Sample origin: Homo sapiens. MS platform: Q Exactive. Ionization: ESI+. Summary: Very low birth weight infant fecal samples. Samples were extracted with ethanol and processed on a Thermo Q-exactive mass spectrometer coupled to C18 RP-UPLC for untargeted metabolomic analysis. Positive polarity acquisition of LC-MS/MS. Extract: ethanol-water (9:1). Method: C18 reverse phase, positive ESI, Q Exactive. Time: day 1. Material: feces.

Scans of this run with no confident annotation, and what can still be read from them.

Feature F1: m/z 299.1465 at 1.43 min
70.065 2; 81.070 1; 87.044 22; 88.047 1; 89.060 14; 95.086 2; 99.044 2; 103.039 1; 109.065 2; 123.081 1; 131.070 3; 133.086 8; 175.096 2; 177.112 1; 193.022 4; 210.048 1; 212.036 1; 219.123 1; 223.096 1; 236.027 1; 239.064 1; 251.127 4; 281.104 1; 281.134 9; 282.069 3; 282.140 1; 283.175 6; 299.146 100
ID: C13H24NaO6+; most likely C13H24O6 as [M+Na]+. No structure assigned. This scan alone may not settle the call. Confidence 0.86.
Peaks:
- m/z 299.146 C13H24NaO6+ (precursor)
- m/z 251.127 C12H20NaO4+ (CH4O2 lost)
- m/z 219.123 C10H19O5+ (C3H5NaO lost)
- m/z 177.112 C8H17O4+
- m/z 175.096 C8H15O4+
- m/z 133.086 C6H13O3+
- m/z 131.070 C6H11O3+
- m/z 109.065 C7H9O+
- m/z 99.044 C5H7O2+
- m/z 95.086 C7H11+
- m/z 89.060 C4H9O2+
- m/z 87.044 C4H7O2+
- m/z 81.070 C6H9+

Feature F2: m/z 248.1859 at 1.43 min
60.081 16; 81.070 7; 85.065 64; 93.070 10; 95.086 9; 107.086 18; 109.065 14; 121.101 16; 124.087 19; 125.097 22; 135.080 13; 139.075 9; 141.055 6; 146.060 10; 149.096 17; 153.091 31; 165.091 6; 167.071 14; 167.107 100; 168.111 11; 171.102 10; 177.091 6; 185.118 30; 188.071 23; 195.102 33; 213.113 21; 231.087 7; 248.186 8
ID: C12H26NO4+; most likely C12H22O4 as [M+NH4]+. No structure assigned. Confidence 0.90.
Peaks:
- m/z 248.186 C12H26NO4+ (precursor)
- m/z 185.118 C10H17O3+ (C2H9NO lost)
- m/z 171.102 C9H15O3+ (C3H11NO lost)
- m/z 167.107 C10H15O2+ (C2H11NO2 lost)
- m/z 153.091 C9H13O2+ (C3H13NO2 lost)
- m/z 149.096 C10H13O+ (C2H13NO3 lost)
- m/z 135.080 C9H11O+
- m/z 125.097 C8H13O+
- m/z 121.101 C9H13+
- m/z 109.065 C7H9O+
- m/z 107.086 C8H11+
- m/z 95.086 C7H11+
- m/z 93.070 C7H9+
- m/z 85.065 C5H9O+
- m/z 81.070 C6H9+

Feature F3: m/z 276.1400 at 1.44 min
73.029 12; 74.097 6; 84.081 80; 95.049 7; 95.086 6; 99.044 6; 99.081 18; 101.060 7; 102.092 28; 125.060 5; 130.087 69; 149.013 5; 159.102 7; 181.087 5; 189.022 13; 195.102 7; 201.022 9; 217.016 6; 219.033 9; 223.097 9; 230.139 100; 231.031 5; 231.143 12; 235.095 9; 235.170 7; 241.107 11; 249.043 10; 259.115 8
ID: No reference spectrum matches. No confident formula. By mass alone: 99.081 C6H11O+, 95.086 C7H11+, 95.049 C6H7O+, 84.081 C5H10N+, 74.097 C4H12N+, 73.029 C3H5O2+.

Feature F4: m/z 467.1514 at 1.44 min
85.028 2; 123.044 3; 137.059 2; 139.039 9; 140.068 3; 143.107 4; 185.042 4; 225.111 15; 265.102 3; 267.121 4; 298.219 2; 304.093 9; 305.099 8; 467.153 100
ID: Ion formula probably C20H28NaO11+. This scan alone may not settle the call. Confidence 0.77.
Peaks:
- m/z 467.153 C20H28NaO11+ (precursor)
- m/z 305.099 C14H18NaO6+
- m/z 304.093 C14H17NaO6+•
- m/z 267.121 C12H20NaO5+
- m/z 225.111 C10H18NaO4+
- m/z 185.042 C6H10NaO5+
- m/z 143.107 C8H15O2+
- m/z 139.039 C7H7O3+
- m/z 123.044 C7H7O2+
- m/z 85.028 C4H5O2+

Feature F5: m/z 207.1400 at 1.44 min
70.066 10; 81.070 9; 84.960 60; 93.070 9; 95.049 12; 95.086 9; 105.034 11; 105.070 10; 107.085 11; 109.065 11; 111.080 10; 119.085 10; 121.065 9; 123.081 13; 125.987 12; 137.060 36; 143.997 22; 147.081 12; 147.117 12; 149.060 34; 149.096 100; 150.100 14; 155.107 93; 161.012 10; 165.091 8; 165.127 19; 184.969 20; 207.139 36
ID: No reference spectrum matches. No confident formula. By mass alone: 155.107 C9H15O2+, 149.096 C10H13O+, 123.081 C8H11O+, 105.070 C8H9+, 95.086 C7H11+, 95.049 C6H7O+, 93.070 C7H9+, 81.070 C6H9+.

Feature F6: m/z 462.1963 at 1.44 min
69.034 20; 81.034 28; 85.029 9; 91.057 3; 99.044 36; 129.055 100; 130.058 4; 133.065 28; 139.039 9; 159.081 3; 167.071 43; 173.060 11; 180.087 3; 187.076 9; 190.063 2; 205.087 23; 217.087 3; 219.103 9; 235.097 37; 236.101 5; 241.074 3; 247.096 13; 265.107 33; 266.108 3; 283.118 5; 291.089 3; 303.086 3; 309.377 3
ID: C20H32NO11+; most likely C20H28O11 as [M+NH4]+. No structure assigned. Confidence 0.81.
Peaks:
- m/z 283.118 C14H19O6+
- m/z 265.107 C14H17O5+
- m/z 247.096 C14H15O4+
- m/z 235.097 C13H15O4+
- m/z 219.103 C13H15O3+
- m/z 205.087 C12H13O3+
- m/z 187.076 C12H11O2+
- m/z 173.060 C11H9O2+
- m/z 167.071 C9H11O3+
- m/z 139.039 C7H7O3+
- m/z 133.065 C9H9O+
- m/z 129.055 C6H9O3+
- m/z 99.044 C5H7O2+
- m/z 85.029 C4H5O2+
- m/z 81.034 C5H5O+
- m/z 69.034 C4H5O+

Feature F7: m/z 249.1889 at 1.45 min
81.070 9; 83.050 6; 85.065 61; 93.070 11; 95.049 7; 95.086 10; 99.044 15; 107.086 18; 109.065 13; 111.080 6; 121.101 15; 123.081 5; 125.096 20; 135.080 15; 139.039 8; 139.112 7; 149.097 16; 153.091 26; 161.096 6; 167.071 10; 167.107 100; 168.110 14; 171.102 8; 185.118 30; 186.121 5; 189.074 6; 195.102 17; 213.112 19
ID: C12H26NO4+; most likely C12H22O4 as [M+NH4]+. No structure assigned. The selected precursor is its M+1 isotope peak. Confidence 0.77.

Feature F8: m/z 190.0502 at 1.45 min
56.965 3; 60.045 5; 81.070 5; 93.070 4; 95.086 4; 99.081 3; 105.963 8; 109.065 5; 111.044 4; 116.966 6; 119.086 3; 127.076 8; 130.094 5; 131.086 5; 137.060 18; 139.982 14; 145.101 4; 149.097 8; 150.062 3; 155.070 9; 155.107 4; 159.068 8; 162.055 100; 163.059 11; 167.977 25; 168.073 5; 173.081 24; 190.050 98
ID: C10H8NO3+; most likely C10H7NO3 as [M+H]+. No structure assigned. Confidence 0.89.
Structure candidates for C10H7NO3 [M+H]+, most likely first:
- Kynurenic acid, O=C(O)c1cc(=O)c2ccccc2[nH]1: 0.35
- (8-hydroxyquinolin-2-yl) formate, O=COc1ccc2cccc(O)c2n1: 0.10
- 8-hydroxy-2-quinolinecarboxylic acid, O=C(O)c1ccc2cccc(O)c2n1: 0.03
- other: 0.52
Peaks:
- m/z 190.050 C10H8NO3+ (precursor)
- m/z 162.055 C9H8NO2+ (CO lost)
